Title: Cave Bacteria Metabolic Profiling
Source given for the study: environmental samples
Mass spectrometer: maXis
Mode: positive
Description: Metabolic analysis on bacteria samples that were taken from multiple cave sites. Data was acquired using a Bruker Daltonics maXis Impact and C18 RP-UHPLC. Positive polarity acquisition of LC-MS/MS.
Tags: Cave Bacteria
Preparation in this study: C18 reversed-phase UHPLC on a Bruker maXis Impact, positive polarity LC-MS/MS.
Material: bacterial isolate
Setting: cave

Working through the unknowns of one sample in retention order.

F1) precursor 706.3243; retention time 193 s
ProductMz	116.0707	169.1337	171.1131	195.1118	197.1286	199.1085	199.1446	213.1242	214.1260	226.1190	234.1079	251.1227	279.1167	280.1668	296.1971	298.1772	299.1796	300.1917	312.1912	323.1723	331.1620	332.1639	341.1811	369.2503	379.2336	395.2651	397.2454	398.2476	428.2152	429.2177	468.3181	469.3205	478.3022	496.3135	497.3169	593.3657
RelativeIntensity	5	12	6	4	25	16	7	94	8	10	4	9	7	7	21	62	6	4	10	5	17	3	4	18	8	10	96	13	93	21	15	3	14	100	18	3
ion	C5H10NO2+	C9H17N2O+	C8H15N2O2+	C10H15N2O2+	C10H17N2O2+	C9H15N2O3+	C10H19N2O2+	C10H17N2O3+	-	C10H16N3O3+	-	-	-	-	-	-	-	-	-	-	-	-	-	-	-	-	-	-	-	-	-	-	-	-	-	-
Interpretation: C32H48N7O9S+; most likely C32H47N7O9S as [M+H]+. No structure assigned. This scan alone may not settle the call. (p = 0.91).
Possible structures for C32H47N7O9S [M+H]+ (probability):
  CSCCC(N)C(=O)NC(Cc1ccccc1)C(=O)N1CCCC1C(=O)N1CCCC1C(=O)NC(CCC(N)=O)C(=O)NC(CO)C(=O)O (in silico): 19%
  not listed: 81%

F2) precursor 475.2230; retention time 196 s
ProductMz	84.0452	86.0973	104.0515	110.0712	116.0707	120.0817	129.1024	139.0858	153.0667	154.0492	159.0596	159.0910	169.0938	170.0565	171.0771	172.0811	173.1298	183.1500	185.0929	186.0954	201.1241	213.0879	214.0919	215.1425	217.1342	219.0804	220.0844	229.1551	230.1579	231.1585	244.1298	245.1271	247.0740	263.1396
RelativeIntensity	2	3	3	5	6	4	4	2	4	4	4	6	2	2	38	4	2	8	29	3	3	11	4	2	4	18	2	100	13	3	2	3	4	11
ion	-	-	-	C5H8N3+	C5H10NO2+	-	-	-	-	-	C6H11N2OS+	C10H11N2+	-	-	C7H11N2O3+	-	-	C10H19N2O+	C8H13N2O3+	-	-	C9H13N2O4+	-	-	-	-	-	C11H21N2O3+	-	-	-	-	-	-
Interpretation: C20H35N4O7S+; most likely C20H34N4O7S as [M+H]+. No structure assigned. This scan alone may not settle the call. (p = 0.90)

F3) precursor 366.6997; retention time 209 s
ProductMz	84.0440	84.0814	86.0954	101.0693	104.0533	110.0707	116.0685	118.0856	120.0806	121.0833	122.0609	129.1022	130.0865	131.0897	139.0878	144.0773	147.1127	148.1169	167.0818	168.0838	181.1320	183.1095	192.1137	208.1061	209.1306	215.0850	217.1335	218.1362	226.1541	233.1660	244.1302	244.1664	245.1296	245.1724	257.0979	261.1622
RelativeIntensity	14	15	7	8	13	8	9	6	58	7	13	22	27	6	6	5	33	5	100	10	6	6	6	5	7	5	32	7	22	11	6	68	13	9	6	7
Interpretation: By mass alone: 118.0856 C5H12NO2+, 101.0693 C4H9N2O+, 86.0954 C5H12N+, 84.0814 C5H10N+. No formula scored well. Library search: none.

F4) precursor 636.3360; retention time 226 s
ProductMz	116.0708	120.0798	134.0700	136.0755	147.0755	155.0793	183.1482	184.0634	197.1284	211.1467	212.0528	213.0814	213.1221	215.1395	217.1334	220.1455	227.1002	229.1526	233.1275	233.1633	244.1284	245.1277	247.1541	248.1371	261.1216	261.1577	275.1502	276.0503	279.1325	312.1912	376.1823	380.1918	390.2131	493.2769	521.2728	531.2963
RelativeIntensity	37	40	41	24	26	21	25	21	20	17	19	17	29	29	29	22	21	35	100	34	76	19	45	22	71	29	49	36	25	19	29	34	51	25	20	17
ion	C5H10NO2+	C8H10N+	C7H8N3+	C8H10NO+	C5H11N2O3+	-	C10H19N2O+	-	C10H17N2O2+	-	C4H10N3O7+	C4H13N4O6+	-	C10H19N2O3+	C13H17N2O+	C12H18N3O+	-	C11H21N2O3+	C13H17N2O2+	-	C10H18N3O4+	C14H17N2O2+	-	-	-	-	-	-	-	-	C14H26N5O7+	C17H26N5O5+	C19H28N5O4+	C28H37N4O4+ (C6H9NO3 lost)	C29H37N4O5+ (C5H9NO2 lost)	C31H39N4O4+ (C3H7NO3 lost)
Interpretation: C34H46N5O7+; most likely C34H45N5O7 as [M+H]+. No structure assigned. This scan alone may not settle the call. (p = 0.92).
Possible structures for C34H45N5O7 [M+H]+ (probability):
  CCC(C)C(NC(=O)C(N)Cc1ccccc1)C(=O)N1CCCC1C(=O)NC(Cc1ccc(O)cc1)C(=O)N1CCCC1C(=O)O (in silico): 7%
  CC(C)CC(NC(=O)C(N)Cc1ccccc1)C(=O)N1CCCC1C(=O)NC(Cc1ccc(O)cc1)C(=O)N1CCCC1C(=O)O (in silico): 4%
  not listed: 89%

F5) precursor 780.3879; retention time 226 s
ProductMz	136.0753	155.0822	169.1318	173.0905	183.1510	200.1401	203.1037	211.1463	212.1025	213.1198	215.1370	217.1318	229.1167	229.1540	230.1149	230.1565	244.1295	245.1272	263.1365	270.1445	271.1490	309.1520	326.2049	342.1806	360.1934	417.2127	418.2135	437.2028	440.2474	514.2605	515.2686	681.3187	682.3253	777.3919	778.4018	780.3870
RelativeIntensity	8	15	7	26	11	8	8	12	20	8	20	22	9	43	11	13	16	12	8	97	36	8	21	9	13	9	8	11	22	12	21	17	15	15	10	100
ion	-	-	-	-	C10H19N2O+	-	-	-	-	-	-	-	-	-	-	-	-	-	-	-	-	-	-	-	-	-	-	-	-	-	-	-	-	-	-	C37H55N7NaO10+ precursor
Interpretation: Tentative composition C37H55N7NaO10+. Another ion of the same compound would help confirm this. (p = 0.65)

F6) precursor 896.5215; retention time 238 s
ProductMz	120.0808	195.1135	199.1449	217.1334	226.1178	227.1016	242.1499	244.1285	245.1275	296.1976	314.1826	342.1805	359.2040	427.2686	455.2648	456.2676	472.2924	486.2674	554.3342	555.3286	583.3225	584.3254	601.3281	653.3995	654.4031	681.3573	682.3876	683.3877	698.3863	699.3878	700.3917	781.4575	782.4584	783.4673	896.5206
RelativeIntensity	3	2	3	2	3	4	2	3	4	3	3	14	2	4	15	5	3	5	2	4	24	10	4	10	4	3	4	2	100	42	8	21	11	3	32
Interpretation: Tentative composition C45H70N9O10+. (p = 0.56)

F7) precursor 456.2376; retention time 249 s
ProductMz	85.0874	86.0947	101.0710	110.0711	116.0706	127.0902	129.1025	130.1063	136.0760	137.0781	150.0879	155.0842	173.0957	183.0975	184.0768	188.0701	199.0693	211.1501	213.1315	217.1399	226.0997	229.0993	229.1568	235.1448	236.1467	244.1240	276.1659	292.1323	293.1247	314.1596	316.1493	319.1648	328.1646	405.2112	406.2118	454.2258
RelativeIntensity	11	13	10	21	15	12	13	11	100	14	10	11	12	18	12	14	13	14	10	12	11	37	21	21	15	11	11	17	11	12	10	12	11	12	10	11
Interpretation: By mass alone: 116.0706 C5H10NO2+, 101.0710 C4H9N2O+, 86.0947 C5H12N+. No formula scored well. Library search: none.

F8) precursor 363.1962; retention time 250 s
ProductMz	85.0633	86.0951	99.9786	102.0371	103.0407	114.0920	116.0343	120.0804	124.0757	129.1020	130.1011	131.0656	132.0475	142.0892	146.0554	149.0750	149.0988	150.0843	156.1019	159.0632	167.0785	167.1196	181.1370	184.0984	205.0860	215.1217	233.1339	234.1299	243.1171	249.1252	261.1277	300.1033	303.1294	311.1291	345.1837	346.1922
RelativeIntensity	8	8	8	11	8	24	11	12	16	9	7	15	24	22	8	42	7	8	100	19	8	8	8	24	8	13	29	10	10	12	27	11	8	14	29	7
ion	C5H9O+	C5H12N+	-	C4H8NS+	C4H7O3+	C6H12NO+	C4H6NO3+	C8H10N+	C7H10NO+	C6H13N2O+	-	C5H11N2S+	C5H10NOS+	-	-	C5H13N2OS+	C7H17OS+	-	C8H14NO2+	-	-	C9H15N2O+ (C7H16O4S lost)	-	C9H14NO3+ (C7H17NO2S lost)	-	C10H19N2OS+ (C6H12O4 lost)	-	C14H20NS+ (C2H11NO5 lost)	C11H19N2O2S+ (C5H12O3 lost)	-	C11H21N2O3S+ (C5H10O2 lost)	-	C14H23O5S+ (C2H8N2 lost)	-	C16H29N2O4S+ (H2O lost)	-
Interpretation: Tentative composition C16H31N2O5S+. (p = 0.57).
Possible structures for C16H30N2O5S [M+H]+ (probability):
  CC(C)(C)C(=O)OCC(C)(C)C(O)C(=O)NCCC(=O)NCCS: 36%
  not listed: 64%
